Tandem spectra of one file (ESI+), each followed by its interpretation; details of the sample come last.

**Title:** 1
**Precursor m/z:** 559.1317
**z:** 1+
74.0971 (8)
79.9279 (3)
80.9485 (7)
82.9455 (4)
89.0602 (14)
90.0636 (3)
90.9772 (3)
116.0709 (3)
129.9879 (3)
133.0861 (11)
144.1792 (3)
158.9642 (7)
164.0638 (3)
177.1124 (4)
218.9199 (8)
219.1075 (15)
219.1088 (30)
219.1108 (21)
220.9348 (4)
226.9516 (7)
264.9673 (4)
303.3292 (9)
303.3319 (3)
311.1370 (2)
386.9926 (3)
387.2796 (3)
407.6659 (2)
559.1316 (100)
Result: Low-mass fragments fit 133.0861 C6H13O3+, 116.0709 C5H10NO2+, 89.0602 C4H9O2+. Often a marker: 133.0861 (polyethylene glycol unit), 89.0602 (polyethylene glycol unit); isomers are possible. RT 35.5 min.

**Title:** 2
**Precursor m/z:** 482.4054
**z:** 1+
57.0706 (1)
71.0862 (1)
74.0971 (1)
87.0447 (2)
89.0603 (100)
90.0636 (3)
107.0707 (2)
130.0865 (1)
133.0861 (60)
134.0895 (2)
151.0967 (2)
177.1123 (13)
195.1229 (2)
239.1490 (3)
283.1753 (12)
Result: Likely formula C25H52O7 ([M+NH4]+, ion C25H56NO7+). Class: Organooxygen compounds. (p = 0.89). RT 35.5 min.
Candidates for C25H52O7 [M+NH4]+, with the chance of each: CCCCCCCCCCCCCOCCOCCOCCOCCOCCOCCO 0.27; CCCCCCCCCCCC(C)OCCOCCOCCOCCOCCOCCO (in silico) 0.08; something else 0.65

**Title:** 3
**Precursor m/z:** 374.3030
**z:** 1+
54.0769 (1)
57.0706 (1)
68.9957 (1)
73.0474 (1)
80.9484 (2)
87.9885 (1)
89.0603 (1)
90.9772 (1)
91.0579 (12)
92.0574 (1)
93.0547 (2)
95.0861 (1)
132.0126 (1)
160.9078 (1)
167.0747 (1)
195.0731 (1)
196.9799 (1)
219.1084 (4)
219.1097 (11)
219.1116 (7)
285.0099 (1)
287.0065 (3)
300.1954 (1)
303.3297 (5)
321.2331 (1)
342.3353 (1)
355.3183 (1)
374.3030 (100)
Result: Low-mass fragments fit 95.0861 C7H11+, 93.0547 C3H9O3+, 89.0603 C4H9O2+. RT 35.5 min.

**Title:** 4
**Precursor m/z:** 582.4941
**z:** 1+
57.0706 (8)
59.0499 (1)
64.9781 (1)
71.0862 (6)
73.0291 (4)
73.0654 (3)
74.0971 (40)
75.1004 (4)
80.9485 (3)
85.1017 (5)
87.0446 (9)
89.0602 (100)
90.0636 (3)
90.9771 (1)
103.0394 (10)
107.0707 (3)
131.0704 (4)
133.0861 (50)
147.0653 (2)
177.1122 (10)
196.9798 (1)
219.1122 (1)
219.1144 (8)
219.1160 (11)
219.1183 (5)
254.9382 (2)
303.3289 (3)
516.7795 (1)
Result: Tentative composition C31H68NO8+. (p = 0.77). RT 35.6 min.

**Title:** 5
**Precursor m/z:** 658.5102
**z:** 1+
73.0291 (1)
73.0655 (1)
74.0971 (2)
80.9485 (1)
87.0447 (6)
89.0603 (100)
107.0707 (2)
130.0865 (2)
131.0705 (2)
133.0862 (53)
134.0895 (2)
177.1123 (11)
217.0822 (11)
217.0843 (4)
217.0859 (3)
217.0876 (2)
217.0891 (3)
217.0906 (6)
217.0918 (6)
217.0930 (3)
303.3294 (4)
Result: Likely formula C33H68O11 ([M+NH4]+, ion C33H72NO11+). Class: Organooxygen compounds. (p = 0.76). RT 35.6 min.
Candidates for C33H68O11 [M+NH4]+, with the chance of each: C13-Alcohol-10-ethoxylate, CCCCCCCCCCCCCOCCOCCOCCOCCOCCOCCOCCOCCOCCOCCO 0.23; CCCCCCCCCCCC(C)OCCOCCOCCOCCOCCOCCOCCOCCOCCOCCO 0.20; CC(C)CCCCCCCCCCOCCOCCOCCOCCOCCOCCOCCOCCOCCOCCO 0.05; something else 0.52

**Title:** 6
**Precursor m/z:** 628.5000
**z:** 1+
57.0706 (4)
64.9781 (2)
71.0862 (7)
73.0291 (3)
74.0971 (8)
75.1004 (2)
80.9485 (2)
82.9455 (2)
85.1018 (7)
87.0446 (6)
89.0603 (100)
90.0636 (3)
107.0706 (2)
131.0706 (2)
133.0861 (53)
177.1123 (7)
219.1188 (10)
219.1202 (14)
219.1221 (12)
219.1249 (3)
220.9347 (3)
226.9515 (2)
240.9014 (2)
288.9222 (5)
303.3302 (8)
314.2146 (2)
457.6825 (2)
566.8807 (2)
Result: Peaks explained: 219.1221 C10H19O5+, 177.1123 C8H17O4+, 133.0861 C6H13O3+, 89.0603 C4H9O2+, 85.1018 C6H13+, 71.0862 C5H11+. [M+NH4]+ of C32H66O10; a weak lead is CCCCCCCCCCCCCCOCCOCCOCCOCCOCCOCCOCCOCCOCCO or something close to it. Class: Organooxygen compounds. (p = 0.51). RT 35.9 min.
Candidates for C32H66O10 [M+NH4]+, with the chance of each: CCCCCCCCCCCCCCOCCOCCOCCOCCOCCOCCOCCOCCOCCO 0.31; something else 0.69

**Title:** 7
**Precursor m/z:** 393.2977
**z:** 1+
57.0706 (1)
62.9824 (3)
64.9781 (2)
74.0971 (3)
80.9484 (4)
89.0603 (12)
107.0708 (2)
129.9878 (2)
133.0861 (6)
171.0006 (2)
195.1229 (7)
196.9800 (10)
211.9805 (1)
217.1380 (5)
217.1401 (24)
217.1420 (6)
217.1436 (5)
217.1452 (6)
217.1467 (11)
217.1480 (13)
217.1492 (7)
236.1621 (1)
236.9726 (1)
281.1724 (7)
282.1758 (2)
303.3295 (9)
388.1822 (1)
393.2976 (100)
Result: Composition C22H42NaO4+; not identified further. This scan alone may not settle the call. RT 35.9 min.

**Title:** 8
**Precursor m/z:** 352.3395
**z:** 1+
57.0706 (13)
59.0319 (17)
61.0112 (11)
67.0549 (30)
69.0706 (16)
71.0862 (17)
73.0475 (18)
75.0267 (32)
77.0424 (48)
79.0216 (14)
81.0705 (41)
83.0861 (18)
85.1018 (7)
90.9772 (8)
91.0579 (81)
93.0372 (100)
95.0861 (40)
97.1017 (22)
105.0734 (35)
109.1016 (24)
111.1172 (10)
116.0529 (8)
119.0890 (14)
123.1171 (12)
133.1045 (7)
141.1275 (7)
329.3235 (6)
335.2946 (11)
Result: Low-mass fragments fit 123.1171 C9H15+, 111.1172 C8H15+, 109.1016 C8H13+, 97.1017 C7H13+, 95.0861 C7H11+, 85.1018 C6H13+, 83.0861 C6H11+, 81.0705 C6H9+. RT 35.9 min.

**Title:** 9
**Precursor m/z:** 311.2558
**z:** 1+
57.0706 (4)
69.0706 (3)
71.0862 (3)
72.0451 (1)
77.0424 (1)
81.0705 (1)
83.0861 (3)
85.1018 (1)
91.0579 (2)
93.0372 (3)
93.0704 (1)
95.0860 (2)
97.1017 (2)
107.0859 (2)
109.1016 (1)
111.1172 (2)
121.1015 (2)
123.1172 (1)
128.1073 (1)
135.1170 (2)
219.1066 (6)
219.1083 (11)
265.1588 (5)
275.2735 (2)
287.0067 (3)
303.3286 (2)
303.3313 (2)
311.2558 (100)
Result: Low-mass fragments fit 111.1172 C8H15+, 109.1016 C8H13+, 107.0859 C8H11+, 97.1017 C7H13+, 95.0860 C7H11+, 93.0704 C7H9+, 85.1018 C6H13+, 83.0861 C6H11+. RT 36.0 min.

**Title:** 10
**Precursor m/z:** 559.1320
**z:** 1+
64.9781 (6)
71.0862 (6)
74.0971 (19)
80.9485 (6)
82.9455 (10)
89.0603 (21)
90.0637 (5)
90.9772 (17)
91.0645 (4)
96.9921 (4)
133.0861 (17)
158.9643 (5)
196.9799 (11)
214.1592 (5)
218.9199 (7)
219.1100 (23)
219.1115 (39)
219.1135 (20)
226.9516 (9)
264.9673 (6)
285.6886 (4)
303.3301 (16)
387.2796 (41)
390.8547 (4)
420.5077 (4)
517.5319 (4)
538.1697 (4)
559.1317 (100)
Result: Low-mass fragments fit 133.0861 C6H13O3+, 89.0603 C4H9O2+. Often a marker: 133.0861 (polyethylene glycol unit), 89.0603 (polyethylene glycol unit); isomers are possible. RT 36.0 min.

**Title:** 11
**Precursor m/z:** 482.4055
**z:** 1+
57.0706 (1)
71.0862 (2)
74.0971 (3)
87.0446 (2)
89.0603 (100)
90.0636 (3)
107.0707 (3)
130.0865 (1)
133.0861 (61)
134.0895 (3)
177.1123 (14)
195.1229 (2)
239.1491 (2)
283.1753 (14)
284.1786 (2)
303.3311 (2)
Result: Likely formula C25H52O7 ([M+NH4]+, ion C25H56NO7+). Class: Organooxygen compounds. (p = 0.88). RT 36.0 min.
Candidates for C25H52O7 [M+NH4]+, with the chance of each: CCCCCCCCCCCCCOCCOCCOCCOCCOCCOCCO 0.27; CCCCCCCCCCCC(C)OCCOCCOCCOCCOCCOCCO (in silico) 0.08; something else 0.65

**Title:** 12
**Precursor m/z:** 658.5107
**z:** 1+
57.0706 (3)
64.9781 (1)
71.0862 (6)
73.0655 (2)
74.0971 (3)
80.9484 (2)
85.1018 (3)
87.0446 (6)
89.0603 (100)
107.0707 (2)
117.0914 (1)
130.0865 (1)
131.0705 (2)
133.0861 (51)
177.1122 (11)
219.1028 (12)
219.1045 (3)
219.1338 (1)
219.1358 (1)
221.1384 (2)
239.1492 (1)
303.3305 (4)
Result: Likely formula C33H68O11 ([M+NH4]+, ion C33H72NO11+). Class: Organooxygen compounds. (p = 0.76). RT 36.2 min.
Candidates for C33H68O11 [M+NH4]+, with the chance of each: C13-Alcohol-10-ethoxylate, CCCCCCCCCCCCCOCCOCCOCCOCCOCCOCCOCCOCCOCCOCCO 0.23; CCCCCCCCCCCC(C)OCCOCCOCCOCCOCCOCCOCCOCCOCCOCCO 0.20; CC(C)CCCCCCCCCCOCCOCCOCCOCCOCCOCCOCCOCCOCCOCCO 0.05; something else 0.52

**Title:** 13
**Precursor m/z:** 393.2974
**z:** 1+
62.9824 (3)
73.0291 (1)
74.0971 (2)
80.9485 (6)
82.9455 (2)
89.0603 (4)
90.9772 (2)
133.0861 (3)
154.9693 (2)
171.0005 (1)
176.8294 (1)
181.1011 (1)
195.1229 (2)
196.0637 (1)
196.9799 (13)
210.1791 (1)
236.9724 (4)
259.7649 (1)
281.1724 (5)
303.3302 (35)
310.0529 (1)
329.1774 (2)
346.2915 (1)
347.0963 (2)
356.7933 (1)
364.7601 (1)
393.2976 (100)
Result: Tentative composition C22H42NaO4+. This spectrum alone may not be enough to confirm it. RT 36.4 min.

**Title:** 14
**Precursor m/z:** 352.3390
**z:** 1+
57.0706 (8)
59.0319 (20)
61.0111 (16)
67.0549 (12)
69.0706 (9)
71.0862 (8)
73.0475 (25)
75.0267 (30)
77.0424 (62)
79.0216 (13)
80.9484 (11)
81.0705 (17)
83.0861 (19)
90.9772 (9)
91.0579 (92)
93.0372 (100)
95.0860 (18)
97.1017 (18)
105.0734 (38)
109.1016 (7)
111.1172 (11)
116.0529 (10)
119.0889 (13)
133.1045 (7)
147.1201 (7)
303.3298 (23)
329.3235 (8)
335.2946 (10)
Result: Low-mass fragments fit 111.1172 C8H15+, 109.1016 C8H13+, 97.1017 C7H13+, 95.0860 C7H11+, 83.0861 C6H11+, 81.0705 C6H9+. RT 36.5 min.

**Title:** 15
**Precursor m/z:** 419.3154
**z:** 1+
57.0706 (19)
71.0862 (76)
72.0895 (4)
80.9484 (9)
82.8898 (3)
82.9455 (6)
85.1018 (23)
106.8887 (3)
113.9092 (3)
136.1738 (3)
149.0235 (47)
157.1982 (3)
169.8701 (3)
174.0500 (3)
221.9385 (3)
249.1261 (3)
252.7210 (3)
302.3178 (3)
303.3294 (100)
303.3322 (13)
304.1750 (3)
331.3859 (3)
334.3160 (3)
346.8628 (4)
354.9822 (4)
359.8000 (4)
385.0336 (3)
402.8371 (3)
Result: Likely formula C26H42O4 ([M+H]+, ion C26H43O4+). Class: Benzene and substituted derivatives. (p = 0.95). RT 36.9 min.
Candidates for C26H42O4 [M+H]+, with the chance of each: Diisononyl phthalate, CC(C)CCCCCCOC(=O)c1ccccc1C(=O)OCCCCCCC(C)C 0.25; Maxacalcitol, C=C1C(=CC=C2CCCC3(C)C2CCC3C(C)OCCC(C)(C)O)CC(O)CC1O 0.18; Bis(3,5,5-trimethylhexyl) phthalate, CC(CCOC(=O)c1ccccc1C(=O)OCCC(C)CC(C)(C)C)CC(C)(C)C 0.07; CC(C)CCCCCCCOC(=O)c1ccccc1C(=O)OCCCCCC(C)C 0.05; bis(3,3,5-trimethylhexyl) benzene-1,2-dicarboxylate, CC(C)CC(C)(C)CCOC(=O)c1ccccc1C(=O)OCCC(C)(C)CC(C)C 0.03; something else 0.42

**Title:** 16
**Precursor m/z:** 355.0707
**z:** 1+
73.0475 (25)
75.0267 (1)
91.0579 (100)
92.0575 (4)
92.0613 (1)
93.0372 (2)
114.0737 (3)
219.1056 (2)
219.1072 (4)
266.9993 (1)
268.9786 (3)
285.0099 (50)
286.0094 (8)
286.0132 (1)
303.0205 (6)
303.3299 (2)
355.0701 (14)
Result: Likely siloxane background ion. (p = 0.95). RT 37.1 min.

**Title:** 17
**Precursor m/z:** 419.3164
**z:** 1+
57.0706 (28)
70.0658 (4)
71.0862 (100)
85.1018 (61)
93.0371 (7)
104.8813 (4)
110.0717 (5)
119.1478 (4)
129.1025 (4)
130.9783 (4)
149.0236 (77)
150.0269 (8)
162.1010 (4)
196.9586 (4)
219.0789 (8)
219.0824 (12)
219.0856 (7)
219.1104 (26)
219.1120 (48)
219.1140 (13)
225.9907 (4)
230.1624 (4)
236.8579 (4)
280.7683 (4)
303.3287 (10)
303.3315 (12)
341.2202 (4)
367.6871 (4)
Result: Likely formula C26H42O4 ([M+H]+, ion C26H43O4+). Class: Benzene and substituted derivatives. This scan alone may not settle the call. (p = 0.90). RT 37.4 min.
Candidates for C26H42O4 [M+H]+, with the chance of each: Maxacalcitol, C=C1C(=CC=C2CCCC3(C)C2CCC3C(C)OCCC(C)(C)O)CC(O)CC1O 0.31; Diisononyl phthalate, CC(C)CCCCCCOC(=O)c1ccccc1C(=O)OCCCCCCC(C)C 0.10; Octyl decyl phthalate, CCCCCCCCCCOC(=O)c1ccccc1C(=O)OCCCCCCCC 0.07; Dinonyl phthalate, CCCCCCCCCOC(=O)c1ccccc1C(=O)OCCCCCCCCC 0.03; bis(4,5,5-trimethylhexyl) benzene-1,2-dicarboxylate, CC(CCCOC(=O)c1ccccc1C(=O)OCCCC(C)C(C)(C)C)C(C)(C)C 0.03; something else 0.46

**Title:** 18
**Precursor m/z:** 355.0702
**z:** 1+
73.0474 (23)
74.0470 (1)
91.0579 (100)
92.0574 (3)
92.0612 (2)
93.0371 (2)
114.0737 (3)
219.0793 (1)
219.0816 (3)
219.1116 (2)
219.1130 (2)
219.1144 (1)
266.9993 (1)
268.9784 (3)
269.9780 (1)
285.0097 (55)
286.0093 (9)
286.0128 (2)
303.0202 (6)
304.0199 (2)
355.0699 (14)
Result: Likely siloxane background ion. (p = 0.95). RT 37.7 min.

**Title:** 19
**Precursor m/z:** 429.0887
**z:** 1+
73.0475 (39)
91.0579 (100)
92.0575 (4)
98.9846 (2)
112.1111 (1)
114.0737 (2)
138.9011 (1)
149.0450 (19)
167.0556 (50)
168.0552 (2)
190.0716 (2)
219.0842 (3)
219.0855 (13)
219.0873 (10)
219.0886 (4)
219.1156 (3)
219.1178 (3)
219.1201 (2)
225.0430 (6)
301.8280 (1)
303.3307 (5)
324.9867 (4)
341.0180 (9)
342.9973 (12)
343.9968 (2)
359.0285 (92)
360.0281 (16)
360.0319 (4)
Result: Likely siloxane background ion. (p = 0.95). RT 37.9 min.

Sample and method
Species: Vipera
Mass spectrometer: Q Exactive HF
Preparation in this study: Venom samples analysed native or reduced with TCEP; top-down LC-MS/MS on Q Exactive HF.
Material: venom
Treatment: native (not reduced)
Dataset: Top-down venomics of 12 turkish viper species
